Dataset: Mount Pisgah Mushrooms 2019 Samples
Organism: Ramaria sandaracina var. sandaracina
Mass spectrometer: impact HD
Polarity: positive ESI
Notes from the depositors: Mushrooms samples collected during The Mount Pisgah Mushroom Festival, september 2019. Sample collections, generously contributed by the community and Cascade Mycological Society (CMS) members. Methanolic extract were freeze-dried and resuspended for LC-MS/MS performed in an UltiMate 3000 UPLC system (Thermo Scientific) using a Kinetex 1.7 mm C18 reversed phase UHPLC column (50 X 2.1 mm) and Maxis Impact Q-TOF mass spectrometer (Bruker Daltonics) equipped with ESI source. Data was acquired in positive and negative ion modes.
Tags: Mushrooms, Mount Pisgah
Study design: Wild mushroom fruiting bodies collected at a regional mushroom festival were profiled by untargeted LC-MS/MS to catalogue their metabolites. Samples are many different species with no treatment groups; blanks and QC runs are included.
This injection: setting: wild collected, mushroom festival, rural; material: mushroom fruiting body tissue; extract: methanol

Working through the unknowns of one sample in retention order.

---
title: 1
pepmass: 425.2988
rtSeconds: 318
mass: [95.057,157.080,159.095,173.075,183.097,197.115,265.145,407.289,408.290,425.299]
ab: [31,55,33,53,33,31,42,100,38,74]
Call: Precursor loses H2O to 407.289.

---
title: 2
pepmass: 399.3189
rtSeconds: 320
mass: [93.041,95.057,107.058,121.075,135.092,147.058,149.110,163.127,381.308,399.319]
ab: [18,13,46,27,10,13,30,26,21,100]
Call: Precursor loses H2O to 381.308. Fragments with one fitting formula: 121.075 C7H9N2+.

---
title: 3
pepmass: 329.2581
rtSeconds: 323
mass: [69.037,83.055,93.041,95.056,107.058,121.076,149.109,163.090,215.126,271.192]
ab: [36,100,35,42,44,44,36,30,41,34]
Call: Best ion formula, uncertain: C21H33N2O+. A better scan would help confirm this. Much of the strong signal is not assigned to this ion.

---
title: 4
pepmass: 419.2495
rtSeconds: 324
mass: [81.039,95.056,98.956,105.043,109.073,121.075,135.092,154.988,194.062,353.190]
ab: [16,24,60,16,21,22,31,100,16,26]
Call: Fragments with one fitting formula: 135.092 C8H11N2+, 121.075 C7H9N2+.

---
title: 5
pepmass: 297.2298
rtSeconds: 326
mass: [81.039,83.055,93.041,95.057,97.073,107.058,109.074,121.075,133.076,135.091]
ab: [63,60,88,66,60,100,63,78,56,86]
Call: Fragments with one fitting formula: 135.091 C8H11N2+, 133.076 C8H9N2+, 121.075 C7H9N2+.

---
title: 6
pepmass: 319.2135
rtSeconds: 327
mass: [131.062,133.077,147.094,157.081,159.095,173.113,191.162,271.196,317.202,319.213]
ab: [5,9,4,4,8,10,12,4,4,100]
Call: No confident match or formula.

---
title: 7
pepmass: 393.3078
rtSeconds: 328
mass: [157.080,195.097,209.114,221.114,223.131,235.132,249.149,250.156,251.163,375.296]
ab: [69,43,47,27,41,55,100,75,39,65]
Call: Precursor loses H2O to 375.296.

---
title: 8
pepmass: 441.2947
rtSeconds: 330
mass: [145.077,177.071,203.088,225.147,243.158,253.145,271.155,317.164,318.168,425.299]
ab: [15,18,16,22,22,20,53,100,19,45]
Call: Unassigned.

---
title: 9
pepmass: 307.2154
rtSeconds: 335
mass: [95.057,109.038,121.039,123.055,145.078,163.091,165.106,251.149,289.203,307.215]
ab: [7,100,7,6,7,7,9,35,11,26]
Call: Precursor loses H2O to 289.203.

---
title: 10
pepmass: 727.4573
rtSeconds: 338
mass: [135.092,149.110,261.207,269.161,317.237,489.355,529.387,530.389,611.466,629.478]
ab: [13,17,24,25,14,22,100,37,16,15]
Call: Precursor loses H3PO4 to 629.478. Fragments with one fitting formula: 135.092 C8H11N2+.

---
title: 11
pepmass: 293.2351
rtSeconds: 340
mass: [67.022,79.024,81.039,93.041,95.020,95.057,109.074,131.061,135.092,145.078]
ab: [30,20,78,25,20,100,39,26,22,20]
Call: No annotation.

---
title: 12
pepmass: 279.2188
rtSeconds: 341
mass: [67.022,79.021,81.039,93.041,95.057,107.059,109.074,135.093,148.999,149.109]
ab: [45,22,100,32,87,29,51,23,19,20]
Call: Unassigned.

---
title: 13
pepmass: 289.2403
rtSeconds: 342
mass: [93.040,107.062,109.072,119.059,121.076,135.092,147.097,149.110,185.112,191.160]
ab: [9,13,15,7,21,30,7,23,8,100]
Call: Fragments with one fitting formula: 135.092 C8H11N2+, 121.076 C7H9N2+.

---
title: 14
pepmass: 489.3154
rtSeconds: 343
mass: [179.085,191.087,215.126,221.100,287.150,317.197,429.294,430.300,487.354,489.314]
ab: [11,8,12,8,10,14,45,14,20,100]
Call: Precursor loses C2H4O2 to 429.294.

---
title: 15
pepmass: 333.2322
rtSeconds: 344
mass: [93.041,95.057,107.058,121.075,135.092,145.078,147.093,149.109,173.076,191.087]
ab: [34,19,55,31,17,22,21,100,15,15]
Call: Fragments with one fitting formula: 135.092 C8H11N2+, 121.075 C7H9N2+.

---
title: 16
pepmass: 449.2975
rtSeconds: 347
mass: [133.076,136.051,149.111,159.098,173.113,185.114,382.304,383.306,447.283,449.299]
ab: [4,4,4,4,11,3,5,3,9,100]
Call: Fragments with one fitting formula: 133.076 C8H9N2+.

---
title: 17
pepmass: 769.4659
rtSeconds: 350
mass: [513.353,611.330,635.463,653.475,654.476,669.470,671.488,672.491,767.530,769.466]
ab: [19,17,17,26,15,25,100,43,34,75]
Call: Precursor loses H3PO4 to 671.488.

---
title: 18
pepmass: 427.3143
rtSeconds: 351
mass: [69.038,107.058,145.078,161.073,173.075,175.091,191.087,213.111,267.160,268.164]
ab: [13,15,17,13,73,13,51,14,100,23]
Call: Unknown.

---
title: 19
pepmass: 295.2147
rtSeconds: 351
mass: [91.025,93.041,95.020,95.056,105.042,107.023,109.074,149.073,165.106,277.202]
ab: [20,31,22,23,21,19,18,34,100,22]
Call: No confident match or formula.

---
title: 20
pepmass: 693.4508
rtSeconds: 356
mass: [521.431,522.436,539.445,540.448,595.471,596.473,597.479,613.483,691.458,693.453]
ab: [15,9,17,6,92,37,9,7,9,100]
assignment: [null,null,null,null,"C39H63O4+ loss of H3PO4",null,null,"C39H65O5+ loss of HPO3",null,"C39H66O8P+ (precursor)"]
Call: C39H66O8P+; most likely C39H65O8P as [M+H]+. No structure assigned. A better scan would help confirm this.

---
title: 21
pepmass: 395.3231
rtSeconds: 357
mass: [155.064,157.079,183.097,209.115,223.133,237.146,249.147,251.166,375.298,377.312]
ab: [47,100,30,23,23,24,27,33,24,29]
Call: Precursor loses H2O to 377.312.

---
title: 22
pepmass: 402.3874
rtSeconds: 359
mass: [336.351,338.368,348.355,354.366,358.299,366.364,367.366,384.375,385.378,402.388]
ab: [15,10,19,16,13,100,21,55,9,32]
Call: Precursor loses H2O to 384.375, 2 H2O to 366.364, 3 H2O to 348.355.

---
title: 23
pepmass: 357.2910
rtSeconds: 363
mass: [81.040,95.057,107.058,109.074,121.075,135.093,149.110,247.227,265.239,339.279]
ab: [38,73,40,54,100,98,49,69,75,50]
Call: Precursor loses H2O to 339.279. Ranked ion formulas (unconfirmed): C23H37N2O+, score 0.86. The first would be C23H36N2O as [M+H]+. Assuming C23H37N2O+: assigned ions: 339.279 C23H35N2+, 135.093 C8H11N2+, 121.075 C7H9N2+.

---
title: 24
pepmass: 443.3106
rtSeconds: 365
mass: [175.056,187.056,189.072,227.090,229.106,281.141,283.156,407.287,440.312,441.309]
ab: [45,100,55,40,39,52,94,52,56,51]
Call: Precursor loses 2 H2O to 407.287.

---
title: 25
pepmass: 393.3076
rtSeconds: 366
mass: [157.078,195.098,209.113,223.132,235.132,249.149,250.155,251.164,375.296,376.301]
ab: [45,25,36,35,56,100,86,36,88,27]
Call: Precursor loses H2O to 375.296.

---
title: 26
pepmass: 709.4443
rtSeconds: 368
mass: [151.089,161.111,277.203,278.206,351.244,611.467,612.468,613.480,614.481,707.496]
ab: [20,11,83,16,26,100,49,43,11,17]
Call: Precursor loses H3PO4 to 611.467.

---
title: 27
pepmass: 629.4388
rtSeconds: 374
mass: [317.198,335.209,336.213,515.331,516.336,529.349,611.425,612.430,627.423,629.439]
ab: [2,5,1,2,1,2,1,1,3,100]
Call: Precursor loses H2O to 611.425. Ranked ion formulas (unconfirmed): C33H61N2O9+, score 0.87. The first would be C33H60N2O9 as [M+H]+. Assuming C33H61N2O9+: fragments: 611.425 C33H59N2O8+, 529.349 C27H49N2O8+, 515.331 C26H47N2O8+.

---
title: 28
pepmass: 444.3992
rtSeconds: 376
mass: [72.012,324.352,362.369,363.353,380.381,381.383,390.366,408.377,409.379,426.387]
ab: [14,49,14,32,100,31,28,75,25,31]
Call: Precursor loses H2O to 426.387, 2 H2O to 408.377, 3 H2O to 390.366, CH2O2 + H2O to 380.381.

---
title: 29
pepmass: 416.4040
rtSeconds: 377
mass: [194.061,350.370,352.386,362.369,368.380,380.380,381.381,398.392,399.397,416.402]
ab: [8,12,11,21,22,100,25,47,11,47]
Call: Precursor loses H2O to 398.392, CH2O2 + H2O to 352.386.

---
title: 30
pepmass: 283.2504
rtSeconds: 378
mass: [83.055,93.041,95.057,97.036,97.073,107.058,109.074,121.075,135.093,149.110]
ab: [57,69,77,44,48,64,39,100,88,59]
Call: Unassigned.
